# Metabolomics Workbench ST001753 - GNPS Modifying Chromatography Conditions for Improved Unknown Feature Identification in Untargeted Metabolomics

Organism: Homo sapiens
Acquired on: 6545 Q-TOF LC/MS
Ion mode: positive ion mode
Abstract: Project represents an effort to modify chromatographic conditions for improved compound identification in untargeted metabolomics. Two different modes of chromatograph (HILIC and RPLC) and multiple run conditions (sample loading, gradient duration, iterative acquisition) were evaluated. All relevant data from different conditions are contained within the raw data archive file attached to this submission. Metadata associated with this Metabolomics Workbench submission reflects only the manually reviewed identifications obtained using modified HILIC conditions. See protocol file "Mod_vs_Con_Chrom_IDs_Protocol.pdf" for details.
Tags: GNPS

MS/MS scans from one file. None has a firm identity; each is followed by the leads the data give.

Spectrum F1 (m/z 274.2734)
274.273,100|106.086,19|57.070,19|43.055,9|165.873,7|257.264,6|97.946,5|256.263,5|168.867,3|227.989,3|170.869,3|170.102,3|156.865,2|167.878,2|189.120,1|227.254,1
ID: C16H36NO2+; most likely C16H35NO2 as [M+H]+. No structure assigned.
Peak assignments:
- 274.273: C16H36NO2+ (precursor)
- 256.263: C16H34NO+ (H2O lost)
- 106.086: C4H12NO2+ (C12H24 lost)
- 57.070: C4H9+
- 43.055: C3H7+
Structure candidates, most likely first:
- Methyl pentadecanoate, CCCCCCCCCCCCCCC(=O)OC as [M+NH4]+ 13%
- Lauryldiethanolamine, CCCCCCCCCCCCN(CCO)CCO as [M+H]+ 7%
- Dodecyl isobutyrate, CCCCCCCCCCCCOC(=O)C(C)C as [M+NH4]+ 4%
- not listed 76%

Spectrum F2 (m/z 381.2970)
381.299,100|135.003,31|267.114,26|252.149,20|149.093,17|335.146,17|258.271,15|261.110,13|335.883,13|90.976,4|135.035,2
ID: Tentative composition C21H42NaO4+.

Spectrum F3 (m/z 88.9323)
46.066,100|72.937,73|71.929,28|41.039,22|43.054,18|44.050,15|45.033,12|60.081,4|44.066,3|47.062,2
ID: Reads as iron adduct ion (FeHO2+).

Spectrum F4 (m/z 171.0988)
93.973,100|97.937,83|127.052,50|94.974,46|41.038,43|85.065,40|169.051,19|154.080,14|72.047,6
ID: Unknown.

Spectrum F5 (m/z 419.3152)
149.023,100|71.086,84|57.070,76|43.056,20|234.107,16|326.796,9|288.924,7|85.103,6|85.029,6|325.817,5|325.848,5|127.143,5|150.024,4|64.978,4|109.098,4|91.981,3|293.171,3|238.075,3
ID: Tentative composition C26H43O4+. This spectrum alone may not be enough to confirm it.
Peak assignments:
- 149.023: C8H5O3+
- 85.029: C4H5O2+
- 71.086: C5H11+
- 57.070: C4H9+

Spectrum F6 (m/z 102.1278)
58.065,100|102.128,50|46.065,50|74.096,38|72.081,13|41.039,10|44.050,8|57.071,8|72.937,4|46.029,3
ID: Likely Triethylamine, CCN(CC)CC (C6H15N, [M+H]+). Likely class: Organonitrogen compounds.
Peak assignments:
- 102.128: C6H16N+ (precursor)
- 74.096: C4H12N+ (C2H4 lost)
- 72.081: C4H10N+ (C2H6 lost)
- 58.065: C3H8N+ (C3H8 lost)
- 46.065: C2H8N+ (C4H8 lost)
- 44.050: C2H6N+ (C4H10 lost)
- 41.039: C3H5+ (C3H11N lost)
Structure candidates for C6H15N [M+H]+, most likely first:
- Triethylamine, CCN(CC)CC 80%
- not listed 20%

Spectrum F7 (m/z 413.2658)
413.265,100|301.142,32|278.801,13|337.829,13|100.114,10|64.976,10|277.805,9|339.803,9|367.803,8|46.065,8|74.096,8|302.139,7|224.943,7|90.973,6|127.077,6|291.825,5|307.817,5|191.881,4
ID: Tentative composition C24H38NaO4+.

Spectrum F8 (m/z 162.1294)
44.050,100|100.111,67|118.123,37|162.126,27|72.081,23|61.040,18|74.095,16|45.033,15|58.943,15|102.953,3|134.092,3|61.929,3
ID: Fragments with one fitting formula: 100.111 C6H14N+, 72.081 C4H10N+, 44.050 C2H6N+.

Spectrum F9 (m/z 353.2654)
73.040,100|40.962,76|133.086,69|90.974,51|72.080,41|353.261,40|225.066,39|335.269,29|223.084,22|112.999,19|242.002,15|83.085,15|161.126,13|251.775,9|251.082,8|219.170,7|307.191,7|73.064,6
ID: Fragments with one fitting formula: 83.085 C6H11+, 73.040 C2H5N2O+, 72.080 C4H10N+.

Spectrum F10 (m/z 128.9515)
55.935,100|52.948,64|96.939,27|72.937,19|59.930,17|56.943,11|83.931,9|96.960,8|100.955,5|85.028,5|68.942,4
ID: Reads as inorganic or metal-containing ion.

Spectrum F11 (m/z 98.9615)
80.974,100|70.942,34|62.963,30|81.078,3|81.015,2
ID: Reads as inorganic or metal-containing ion.

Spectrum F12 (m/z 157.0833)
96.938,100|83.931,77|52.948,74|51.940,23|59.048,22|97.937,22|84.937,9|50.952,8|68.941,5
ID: Reads as inorganic or metal-containing ion.

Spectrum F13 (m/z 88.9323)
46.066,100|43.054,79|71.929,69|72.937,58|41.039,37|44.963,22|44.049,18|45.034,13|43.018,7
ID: Reads as iron adduct ion (FeHO2+).

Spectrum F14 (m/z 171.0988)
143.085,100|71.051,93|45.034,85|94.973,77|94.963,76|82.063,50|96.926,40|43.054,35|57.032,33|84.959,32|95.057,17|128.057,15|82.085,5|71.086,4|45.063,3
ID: Fragments with one fitting formula: 45.034 C2H5O+, 43.054 C3H7+.

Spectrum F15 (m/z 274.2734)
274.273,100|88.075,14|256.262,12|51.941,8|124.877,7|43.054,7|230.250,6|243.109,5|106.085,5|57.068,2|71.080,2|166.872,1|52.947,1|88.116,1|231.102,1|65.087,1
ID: Tentatively Lauryldiethanolamine, CCCCCCCCCCCCN(CCO)CCO or a related isomer (C16H35NO2, [M+H]+).
Peak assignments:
- 274.273: C16H36NO2+ (precursor)
- 256.262: C16H34NO+ (H2O lost)
- 106.085: C4H12NO2+ (C12H24 lost)
- 88.075: C4H10NO+ (C12H26O lost)
- 43.054: C3H7+
Structure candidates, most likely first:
- Lauryldiethanolamine, CCCCCCCCCCCCN(CCO)CCO as [M+H]+ 39%
- Palmitic acid, CCCCCCCCCCCCCCCC(=O)O as [M+NH4]+ 11%
- not listed 50%

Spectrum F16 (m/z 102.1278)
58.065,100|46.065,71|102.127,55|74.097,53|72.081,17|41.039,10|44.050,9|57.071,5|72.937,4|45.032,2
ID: Likely Triethylamine, CCN(CC)CC (C6H15N, [M+H]+).
Peak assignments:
- 102.127: C6H16N+ (precursor)
- 74.097: C4H12N+ (C2H4 lost)
- 72.081: C4H10N+ (C2H6 lost)
- 58.065: C3H8N+ (C3H8 lost)
- 46.065: C2H8N+ (C4H8 lost)
- 44.050: C2H6N+ (C4H10 lost)
- 41.039: C3H5+ (C3H11N lost)
Structure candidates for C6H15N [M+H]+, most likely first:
- Triethylamine, CCN(CC)CC 80%
- not listed 20%

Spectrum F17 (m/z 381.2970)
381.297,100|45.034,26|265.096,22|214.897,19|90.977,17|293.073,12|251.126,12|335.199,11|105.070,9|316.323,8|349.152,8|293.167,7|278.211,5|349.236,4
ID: Fragments with one fitting formula: 105.070 C8H9+, 45.034 C2H5O+.

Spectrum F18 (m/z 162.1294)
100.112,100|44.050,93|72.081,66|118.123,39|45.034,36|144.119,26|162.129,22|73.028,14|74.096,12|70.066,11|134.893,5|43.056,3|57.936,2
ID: Neutral losses: H2O to 144.119. Fragments with one fitting formula: 100.112 C6H14N+, 74.096 C4H12N+, 72.081 C4H10N+, 70.066 C4H8N+, 44.050 C2H6N+.

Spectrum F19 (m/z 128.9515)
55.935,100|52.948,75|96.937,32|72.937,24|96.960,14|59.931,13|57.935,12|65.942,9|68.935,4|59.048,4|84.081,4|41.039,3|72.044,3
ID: Reads as inorganic or metal-containing ion.

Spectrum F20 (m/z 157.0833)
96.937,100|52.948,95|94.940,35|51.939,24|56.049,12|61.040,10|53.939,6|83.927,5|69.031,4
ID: Reads as inorganic or metal-containing ion.

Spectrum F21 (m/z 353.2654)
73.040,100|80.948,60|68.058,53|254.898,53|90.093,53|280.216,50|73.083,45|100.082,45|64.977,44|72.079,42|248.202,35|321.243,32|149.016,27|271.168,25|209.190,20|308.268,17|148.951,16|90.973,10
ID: Fragments with one fitting formula: 73.040 C2H5N2O+.

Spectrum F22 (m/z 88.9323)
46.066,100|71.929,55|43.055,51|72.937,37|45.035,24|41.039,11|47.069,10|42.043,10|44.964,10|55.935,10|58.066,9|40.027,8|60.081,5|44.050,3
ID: Reads as iron adduct ion (FeHO2+).

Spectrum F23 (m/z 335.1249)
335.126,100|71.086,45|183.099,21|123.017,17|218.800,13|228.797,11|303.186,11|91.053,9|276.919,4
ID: Tentatively Benzyl butyl phthalate, CCCCOC(=O)c1ccccc1C(=O)OCc1ccccc1 or a related isomer (C19H20O4, [M+Na]+).

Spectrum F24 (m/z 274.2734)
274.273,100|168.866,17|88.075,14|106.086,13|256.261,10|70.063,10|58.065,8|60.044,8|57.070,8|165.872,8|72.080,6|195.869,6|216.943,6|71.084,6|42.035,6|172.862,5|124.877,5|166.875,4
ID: The ion is C16H36NO2+.

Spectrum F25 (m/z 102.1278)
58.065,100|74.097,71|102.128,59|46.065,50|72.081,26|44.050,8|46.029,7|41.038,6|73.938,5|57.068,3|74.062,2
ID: Likely Triethylamine, CCN(CC)CC (C6H15N, [M+H]+).
Peak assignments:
- 102.128: C6H16N+ (precursor)
- 74.097: C4H12N+ (C2H4 lost)
- 72.081: C4H10N+ (C2H6 lost)
- 58.065: C3H8N+ (C3H8 lost)
- 46.065: C2H8N+ (C4H8 lost)
- 44.050: C2H6N+ (C4H10 lost)
- 41.038: C3H5+ (C3H11N lost)
Structure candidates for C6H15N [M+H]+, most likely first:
- Triethylamine, CCN(CC)CC 80%
- not listed 20%
